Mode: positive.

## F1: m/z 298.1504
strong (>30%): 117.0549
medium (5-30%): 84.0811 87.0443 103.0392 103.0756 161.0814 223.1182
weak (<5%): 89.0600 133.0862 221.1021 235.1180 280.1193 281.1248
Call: Tentatively COC(=O)COCCOCCOCCOCC(=O)O (C11H20O8, [M+NH4]+). Retention time: 210 s.
Fragment ions: 235.1180: C10H19O6+ (CH5NO2 lost); 223.1182: C9H19O6+ (C2H5NO2 lost); 161.0814: C7H13O4+; 117.0549: C5H9O3+; 103.0756: C5H11O2+; 103.0392: C4H7O3+; 87.0443: C4H7O2+
Possible structures for C11H20O8 [M+NH4]+ (probability): 57% COC(=O)COCCOCCOCCOCC(=O)O; 43% something else

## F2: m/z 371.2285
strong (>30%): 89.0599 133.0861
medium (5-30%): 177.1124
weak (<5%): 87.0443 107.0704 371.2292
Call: Tentatively Octaethylene glycol, OCCOCCOCCOCCOCCOCCOCCOCCO (C16H34O9, [M+H]+). Class: Organooxygen compounds. Retention time: 210 s.
Fragment ions: 371.2292: precursor; 177.1124: C8H17O4+; 89.0599: C4H9O2+; 87.0443: C4H7O2+
Possible structures for C16H34O9 [M+H]+ (probability): 70% Octaethylene glycol, OCCOCCOCCOCCOCCOCCOCCOCCO; 30% something else

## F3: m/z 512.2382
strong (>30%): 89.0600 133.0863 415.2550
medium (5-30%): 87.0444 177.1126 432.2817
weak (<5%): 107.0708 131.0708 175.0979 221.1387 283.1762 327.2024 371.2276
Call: Likely O=S(=O)(O)OCCOCCOCCOCCOCCOCCOCCOCCOCCO (C18H38O13S, [M+NH4]+). Retention time: 203 s.
Fragment ions: 415.2550: C18H39O10+ (*OCCOCCOCCOCCOCCOCCOCCOCCOCCO); 327.2024: C14H31O8+ (*OCCOCCOCCOCCOCCOCCOCCO); 177.1126: C8H17O4+ (*CCOCCOCCOCCO); 89.0600: C4H9O2+ (*CCOCCO); 87.0444: C4H7O2+
Possible structures for C18H38O13S [M+NH4]+ (probability): 72% O=S(=O)(O)OCCOCCOCCOCCOCCOCCOCCOCCOCCO; 28% something else

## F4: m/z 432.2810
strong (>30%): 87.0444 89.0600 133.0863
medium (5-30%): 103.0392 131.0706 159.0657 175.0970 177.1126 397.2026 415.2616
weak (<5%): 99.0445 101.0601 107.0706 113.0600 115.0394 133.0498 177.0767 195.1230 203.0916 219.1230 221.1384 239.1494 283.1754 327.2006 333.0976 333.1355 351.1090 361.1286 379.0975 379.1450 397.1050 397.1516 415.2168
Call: Tentatively Nonaethylene glycol, OCCOCCOCCOCCOCCOCCOCCOCCOCCO (C18H38O10, [M+NH4]+). Retention time: 201 s.
Fragment ions: 283.1754: C12H27O7+; 219.1230: C10H19O5+; 177.1126: C8H17O4+; 175.0970: C8H15O4+; 159.0657: C7H11O4+; 131.0706: C6H11O3+; 115.0394: C5H7O3+; 107.0706: C4H11O3+; 103.0392: C4H7O3+; 89.0600: C4H9O2+; 87.0444: C4H7O2+
Possible structures for C18H38O10 [M+NH4]+ (probability): 69% Nonaethylene glycol, OCCOCCOCCOCCOCCOCCOCCOCCOCCO; 31% something else

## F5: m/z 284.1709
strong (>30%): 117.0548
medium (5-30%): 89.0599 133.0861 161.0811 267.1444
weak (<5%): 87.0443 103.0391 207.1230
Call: Tentatively COC(=O)COCCOCCOCCOCCO (C11H22O7, [M+NH4]+). Class: Carboxylic acids and derivatives. Retention time: 201 s.
Fragment ions: 267.1444: C11H23O7+ (NH3 lost); 117.0548: C5H9O3+; 89.0599: C4H9O2+
Possible structures for C11H22O7 [M+NH4]+ (probability): 69% COC(=O)COCCOCCOCCOCCO; 31% something else

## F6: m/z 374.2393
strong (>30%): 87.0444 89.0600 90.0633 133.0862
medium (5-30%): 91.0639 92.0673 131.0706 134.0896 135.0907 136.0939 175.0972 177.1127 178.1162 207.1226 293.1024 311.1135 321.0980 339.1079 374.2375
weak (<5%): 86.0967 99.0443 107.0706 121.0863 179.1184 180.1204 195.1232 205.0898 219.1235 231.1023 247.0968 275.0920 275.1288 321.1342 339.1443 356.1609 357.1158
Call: C15H36NO9+; most likely C15H32O9 as [M+NH4]+. No structure assigned. Class: Organooxygen compounds. A better scan would help confirm this. Retention time: 212 s.
Fragment ions: 374.2375: precursor; 195.1232: C8H19O5+; 177.1127: C8H17O4+; 175.0972: C8H15O4+; 131.0706: C6H11O3+; 89.0600: C4H9O2+; 87.0444: C4H7O2+
Possible structures for C15H32O9 [M+NH4]+ (probability): 13% OCCOCCOCCOCCOCCOCCOCC(O)CO; 87% something else

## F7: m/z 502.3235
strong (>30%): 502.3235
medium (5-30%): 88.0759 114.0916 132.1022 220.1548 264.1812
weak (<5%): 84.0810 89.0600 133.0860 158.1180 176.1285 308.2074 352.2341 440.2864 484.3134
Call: Tentative composition C22H48NO11+. Retention time: 206 s.
Fragment ions: 502.3235: precursor; 484.3134: C22H46NO10+ (H2O lost); 440.2864: C20H42NO9+ (C2H6O2 lost); 352.2341: C16H34NO7+; 308.2074: C14H30NO6+; 264.1812: C12H26NO5+; 220.1548: C10H22NO4+; 176.1285: C8H18NO3+; 132.1022: C6H14NO2+; 114.0916: C6H12NO+; 89.0600: C4H9O2+; 88.0759: C4H10NO+

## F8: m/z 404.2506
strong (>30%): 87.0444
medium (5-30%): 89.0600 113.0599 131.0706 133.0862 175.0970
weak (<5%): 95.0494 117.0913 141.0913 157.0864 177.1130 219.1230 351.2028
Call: Tentative composition C16H38NO10+. Another ion of the same compound would help confirm this. Retention time: 198 s.
Fragment ions: 351.2028: C16H31O8+ (2 H2O + NH3 lost); 175.0970: C8H15O4+; 131.0706: C6H11O3+; 113.0599: C6H9O2+; 89.0600: C4H9O2+; 87.0444: C4H7O2+

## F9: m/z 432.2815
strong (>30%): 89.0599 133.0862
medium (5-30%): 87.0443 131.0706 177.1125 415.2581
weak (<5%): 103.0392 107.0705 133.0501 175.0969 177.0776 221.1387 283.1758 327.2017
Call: Likely Nonaethylene glycol, OCCOCCOCCOCCOCCOCCOCCOCCOCCO (C18H38O10, [M+NH4]+). Class: Organooxygen compounds. Retention time: 207 s.
Fragment ions: 177.1125: C8H17O4+ (*CCOCCOCCOCCO); 175.0969: C8H15O4+; 131.0706: C6H11O3+; 89.0599: C4H9O2+ (*CCOCCO); 87.0443: C4H7O2+
Possible structures for C18H38O10 [M+NH4]+ (probability): 72% Nonaethylene glycol, OCCOCCOCCOCCOCCOCCOCCOCCOCCO; 28% something else

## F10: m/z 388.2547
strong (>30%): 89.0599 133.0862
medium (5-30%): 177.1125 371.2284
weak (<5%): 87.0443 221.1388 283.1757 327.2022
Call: Tentatively Octaethylene glycol, OCCOCCOCCOCCOCCOCCOCCOCCO (C16H34O9, [M+NH4]+). Retention time: 213 s.
Fragment ions: 371.2284: C16H35O9+ (NH3 lost); 177.1125: C8H17O4+; 89.0599: C4H9O2+
Possible structures for C16H34O9 [M+NH4]+ (probability): 60% Octaethylene glycol, OCCOCCOCCOCCOCCOCCOCCOCCO; 40% something else

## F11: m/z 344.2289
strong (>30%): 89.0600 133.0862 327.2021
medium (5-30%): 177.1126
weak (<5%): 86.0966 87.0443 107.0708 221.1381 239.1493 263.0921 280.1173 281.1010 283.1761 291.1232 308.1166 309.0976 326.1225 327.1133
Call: [M+NH4]+ of C14H30O8; probably heptaethylene glycol, OCCOCCOCCOCCOCCOCCOCCO or a near isomer. Retention time: 214 s.
Fragment ions: 327.2021: C14H31O8+ (NH3 lost); 239.1493: C10H23O6+; 177.1126: C8H17O4+; 89.0600: C4H9O2+
Possible structures for C14H30O8 [M+NH4]+ (probability): 12% heptaethylene glycol, OCCOCCOCCOCCOCCOCCOCCO; 88% something else

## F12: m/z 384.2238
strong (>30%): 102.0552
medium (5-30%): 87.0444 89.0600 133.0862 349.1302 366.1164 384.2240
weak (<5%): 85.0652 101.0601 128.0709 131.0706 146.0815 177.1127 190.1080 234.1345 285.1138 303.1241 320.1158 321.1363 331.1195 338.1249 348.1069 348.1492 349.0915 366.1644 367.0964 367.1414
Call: C16H34NO9+; most likely C16H33NO9 as [M+H]+. No structure assigned. Retention time: 210 s.
Fragment ions: 384.2240: precursor; 102.0552: C4H8NO2+; 89.0600: C4H9O2+; 87.0444: C4H7O2+

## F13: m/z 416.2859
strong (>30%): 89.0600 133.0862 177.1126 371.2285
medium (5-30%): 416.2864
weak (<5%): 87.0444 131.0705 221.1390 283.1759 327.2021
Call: C18H42NO9+; most likely C18H38O9 as [M+NH4]+. No structure assigned. Retention time: 212 s.
Fragment ions: 416.2864: precursor; 371.2285: C16H35O9+ (C2H7N lost); 327.2021: C14H31O8+ (C4H11NO lost); 283.1759: C12H27O7+; 221.1390: C10H21O5+; 177.1126: C8H17O4+; 89.0600: C4H9O2+
Possible structures for C18H38O9 [M+NH4]+ (probability): 41% 3,6,9,12,15,18,21,24-octaoxahexacosan-1-ol, CCOCCOCCOCCOCCOCCOCCOCCOCCO; 59% something else

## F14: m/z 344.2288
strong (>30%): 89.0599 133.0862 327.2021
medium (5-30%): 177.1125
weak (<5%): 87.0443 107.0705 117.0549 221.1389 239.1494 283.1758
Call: Tentatively heptaethylene glycol, OCCOCCOCCOCCOCCOCCOCCO (C14H30O8, [M+NH4]+). Retention time: 208 s.
Fragment ions: 327.2021: C14H31O8+ (NH3 lost); 177.1125: C8H17O4+; 89.0599: C4H9O2+; 87.0443: C4H7O2+
Possible structures for C14H30O8 [M+NH4]+ (probability): 56% heptaethylene glycol, OCCOCCOCCOCCOCCOCCOCCO; 44% something else

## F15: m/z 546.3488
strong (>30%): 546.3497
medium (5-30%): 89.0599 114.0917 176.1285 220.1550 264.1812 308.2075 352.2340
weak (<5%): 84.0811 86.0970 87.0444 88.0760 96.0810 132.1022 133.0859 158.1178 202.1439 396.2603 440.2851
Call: C24H52NO12+; most likely C24H51NO12 as [M+H]+. No structure assigned. Retention time: 214 s.
Fragment ions: 546.3497: precursor; 440.2851: C20H42NO9+; 396.2603: C18H38NO8+; 352.2340: C16H34NO7+; 308.2075: C14H30NO6+; 264.1812: C12H26NO5+; 220.1550: C10H22NO4+; 176.1285: C8H18NO3+; 132.1022: C6H14NO2+; 114.0917: C6H12NO+; 89.0599: C4H9O2+; 88.0760: C4H10NO+; 84.0811: C5H10N+
Possible structures for C24H51NO12 [M+H]+ (probability): 16% OCCOCCOCCOCCOCCOCCNCCOCCOCCOCCOCCOCCO; 8% OCCOCCOCCOCCNCCOCCOCCOCCOCCOCCOCCOCCO; 4% OCCOCCOCCOCCOCCNCCOCCOCCOCCOCCOCCOCCO; 72% something else

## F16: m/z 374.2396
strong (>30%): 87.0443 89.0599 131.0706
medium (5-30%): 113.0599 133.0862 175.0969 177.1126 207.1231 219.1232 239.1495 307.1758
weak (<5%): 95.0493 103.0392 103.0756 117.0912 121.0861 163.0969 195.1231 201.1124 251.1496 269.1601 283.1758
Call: Tentative composition C15H36NO9+. Retention time: 206 s.
Fragment ions: 307.1758: C14H27O7+ (CH9NO2 lost); 283.1758: C12H27O7+ (C3H9NO2 lost); 239.1495: C10H23O6+; 177.1126: C8H17O4+; 175.0969: C8H15O4+; 131.0706: C6H11O3+; 113.0599: C6H9O2+; 103.0756: C5H11O2+; 89.0599: C4H9O2+; 87.0443: C4H7O2+
Possible structures for C15H32O9 [M+NH4]+ (probability): 41% COC(O)COCCOCCOCCOCCOCCOCCO; 59% something else

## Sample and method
Source given for the study: environmental samples
MS platform: Q Exactive
Material: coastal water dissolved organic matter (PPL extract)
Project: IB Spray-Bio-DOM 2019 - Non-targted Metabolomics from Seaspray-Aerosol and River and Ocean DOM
